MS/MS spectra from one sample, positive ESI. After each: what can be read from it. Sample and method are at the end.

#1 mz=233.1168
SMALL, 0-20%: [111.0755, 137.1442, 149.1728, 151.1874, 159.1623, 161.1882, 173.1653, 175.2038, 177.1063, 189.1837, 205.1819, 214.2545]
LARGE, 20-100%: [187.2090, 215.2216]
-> Composition C14H17O3+; not identified further. A better scan would help confirm this. Some main peaks are unassigned, so the spectrum may be mixed. tR 348 s.

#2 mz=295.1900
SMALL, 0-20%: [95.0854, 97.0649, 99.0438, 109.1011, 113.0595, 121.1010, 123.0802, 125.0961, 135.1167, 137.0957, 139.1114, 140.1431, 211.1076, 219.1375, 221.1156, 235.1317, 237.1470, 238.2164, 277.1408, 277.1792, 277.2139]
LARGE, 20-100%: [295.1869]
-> Neutral losses: H2O to 277.1792. By mass alone: 140.1431 C9H18N+, 135.1167 C10H15+, 121.1010 C9H13+, 109.1011 C8H13+, 95.0854 C7H11+. tR 344 s.

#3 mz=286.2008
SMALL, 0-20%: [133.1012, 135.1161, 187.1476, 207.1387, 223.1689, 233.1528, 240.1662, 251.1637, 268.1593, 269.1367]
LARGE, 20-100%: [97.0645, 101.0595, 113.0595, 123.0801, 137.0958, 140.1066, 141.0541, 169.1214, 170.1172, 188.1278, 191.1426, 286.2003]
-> Tentative composition C15H28NO4+. A better scan would help confirm this. tR 342 s.
Annotated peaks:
  97.0645: C6H9O+ loss of C9H19NO3
  101.0595: C5H9O2+ loss of C10H19NO2
  113.0595: C6H9O2+ loss of C9H19NO2
  123.0801: C8H11O+ loss of C7H17NO3
  133.1012: C10H13+ loss of C5H15NO4
  135.1161: C10H15+ loss of C5H13NO4
  137.0958: C9H13O+ loss of C6H15NO3
  140.1066: C8H14NO+ loss of C7H14O3
  141.0541: C7H9O3+ loss of C8H19NO
  169.1214: C10H17O2+ loss of C5H11NO2
  170.1172: C9H16NO2+ loss of C6H12O2
  187.1476: C14H19+ loss of CH9NO4
  188.1278: C9H18NO3+ loss of C6H10O
  191.1426: C13H19O+ loss of C2H9NO3
  207.1387: C13H19O2+ loss of C2H9NO2
  223.1689: C14H23O2+ loss of CH5NO2
  233.1528: C15H21O2+ loss of 2 H2O + NH3
  251.1637: C15H23O3+ loss of H2O + NH3
  286.2003: precursor

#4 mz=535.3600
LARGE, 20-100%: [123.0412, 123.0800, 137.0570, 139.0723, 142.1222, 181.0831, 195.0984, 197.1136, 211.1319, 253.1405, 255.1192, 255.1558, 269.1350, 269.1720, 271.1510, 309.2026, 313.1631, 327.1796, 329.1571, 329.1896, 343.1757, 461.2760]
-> Not annotated. tR 338 s.

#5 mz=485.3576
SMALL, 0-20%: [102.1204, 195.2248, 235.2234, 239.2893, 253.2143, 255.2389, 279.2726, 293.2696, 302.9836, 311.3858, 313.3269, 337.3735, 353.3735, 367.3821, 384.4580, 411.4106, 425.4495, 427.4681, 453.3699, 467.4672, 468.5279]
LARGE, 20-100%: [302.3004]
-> Composition C26H49N2O6+; not identified further. A better scan would help confirm this. tR 342 s.

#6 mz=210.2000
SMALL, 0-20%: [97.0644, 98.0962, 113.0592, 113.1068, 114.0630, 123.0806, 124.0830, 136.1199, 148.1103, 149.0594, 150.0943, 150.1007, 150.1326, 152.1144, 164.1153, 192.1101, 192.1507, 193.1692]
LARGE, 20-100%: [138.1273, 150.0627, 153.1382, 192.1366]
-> Not annotated. tR 347 s.

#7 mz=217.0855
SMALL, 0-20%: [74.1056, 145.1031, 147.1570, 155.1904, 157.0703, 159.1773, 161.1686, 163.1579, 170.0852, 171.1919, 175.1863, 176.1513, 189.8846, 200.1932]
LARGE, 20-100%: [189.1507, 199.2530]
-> Composition C13H13O3+; not identified further. A better scan would help confirm this. Some main peaks are unassigned, so the spectrum may be mixed. tR 346 s.

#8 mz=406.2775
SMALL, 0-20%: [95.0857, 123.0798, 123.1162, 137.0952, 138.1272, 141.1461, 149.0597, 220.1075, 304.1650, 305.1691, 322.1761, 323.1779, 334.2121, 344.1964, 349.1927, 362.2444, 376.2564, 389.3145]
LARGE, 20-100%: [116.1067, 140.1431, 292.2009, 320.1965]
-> Tentative formulas, best first: C20H40NO7+ (59% of fragment height). By mass alone: 140.1431 C9H18N+, 123.1162 C9H15+. tR 353 s.

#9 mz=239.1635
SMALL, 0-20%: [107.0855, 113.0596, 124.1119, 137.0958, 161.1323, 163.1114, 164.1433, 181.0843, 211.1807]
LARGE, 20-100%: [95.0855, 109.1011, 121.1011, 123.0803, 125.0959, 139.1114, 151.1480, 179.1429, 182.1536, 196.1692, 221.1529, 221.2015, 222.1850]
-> C14H23O3+; most likely C14H22O3 as [M+H]+. No structure assigned. tR 351 s.
Annotated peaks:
  95.0855: C7H11+ loss of C7H12O3
  107.0855: C8H11+ loss of C6H12O3
  109.1011: C8H13+ loss of C6H10O3
  113.0596: C6H9O2+ loss of C8H14O
  121.1011: C9H13+ loss of C5H10O3
  123.0803: C8H11O+ loss of C6H12O2
  125.0959: C8H13O+ loss of C6H10O2
  137.0958: C9H13O+ loss of C5H10O2
  139.1114: C9H15O+ loss of C5H8O2
  151.1480: C11H19+ loss of C3H4O3
  161.1323: C12H17+ loss of C2H6O3
  163.1114: C11H15O+ loss of C3H8O2
  179.1429: C12H19O+ loss of C2H4O2
  181.0843: C10H13O3+ loss of C4H10
  221.1529: C14H21O2+ loss of H2O

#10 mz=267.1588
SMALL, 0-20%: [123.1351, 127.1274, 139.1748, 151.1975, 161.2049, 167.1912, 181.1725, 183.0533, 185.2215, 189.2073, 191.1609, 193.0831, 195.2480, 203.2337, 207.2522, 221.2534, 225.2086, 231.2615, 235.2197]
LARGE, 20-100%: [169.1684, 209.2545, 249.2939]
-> Composition C15H23O4+; not identified further. A better scan would help confirm this. Some main peaks are unassigned, so the spectrum may be mixed. tR 355 s.

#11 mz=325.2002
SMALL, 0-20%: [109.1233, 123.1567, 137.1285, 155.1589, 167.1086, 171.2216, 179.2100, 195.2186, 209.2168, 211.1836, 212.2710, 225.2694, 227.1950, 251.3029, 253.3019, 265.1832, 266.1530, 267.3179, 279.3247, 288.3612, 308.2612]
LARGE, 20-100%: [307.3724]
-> Composition C18H29O5+; not identified further. A better scan would help confirm this. Some main peaks are unassigned, so the spectrum may be mixed. tR 348 s.

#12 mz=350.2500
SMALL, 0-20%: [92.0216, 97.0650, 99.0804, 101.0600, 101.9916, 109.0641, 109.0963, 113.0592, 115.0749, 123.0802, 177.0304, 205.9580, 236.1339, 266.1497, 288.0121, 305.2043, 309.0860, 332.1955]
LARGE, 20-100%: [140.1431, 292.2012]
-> By mass alone: 140.1431 C9H18N+, 101.0600 C5H9O2+, 97.0650 C6H9O+. tR 333 s.

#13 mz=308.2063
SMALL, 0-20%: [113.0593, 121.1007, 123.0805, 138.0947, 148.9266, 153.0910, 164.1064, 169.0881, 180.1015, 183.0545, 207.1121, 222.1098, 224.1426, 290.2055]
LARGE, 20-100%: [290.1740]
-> No confident match or formula. tR 333 s.

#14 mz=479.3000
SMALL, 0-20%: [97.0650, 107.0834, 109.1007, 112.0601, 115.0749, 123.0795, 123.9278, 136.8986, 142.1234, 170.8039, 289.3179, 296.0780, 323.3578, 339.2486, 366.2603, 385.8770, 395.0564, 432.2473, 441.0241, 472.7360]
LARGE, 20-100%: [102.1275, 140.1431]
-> By mass alone: 142.1234 C8H16NO+, 140.1431 C9H18N+, 109.1007 C8H13+, 102.1275 C6H16N+, 97.0650 C6H9O+. tR 334 s.

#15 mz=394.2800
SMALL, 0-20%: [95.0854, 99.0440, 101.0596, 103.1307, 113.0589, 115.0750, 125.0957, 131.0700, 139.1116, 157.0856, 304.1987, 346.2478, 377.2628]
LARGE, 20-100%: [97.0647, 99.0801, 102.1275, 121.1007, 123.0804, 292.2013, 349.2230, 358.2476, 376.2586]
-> Neutral losses: C2H7N to 349.2230. By mass alone: 121.1007 C9H13+, 102.1275 C6H16N+, 95.0854 C7H11+. tR 343 s.

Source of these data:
Source: Homo sapiens
Mass spectrometer: LTQ Orbitrap Velos
Sample metadata: material: primary human airway epithelial cells; time: 12 h; method: lipidomics LC-MS/MS positive mode, HSS T3 column, LTQ Orbitrap Velos; treatment: icMERS-CoV infection
Dataset: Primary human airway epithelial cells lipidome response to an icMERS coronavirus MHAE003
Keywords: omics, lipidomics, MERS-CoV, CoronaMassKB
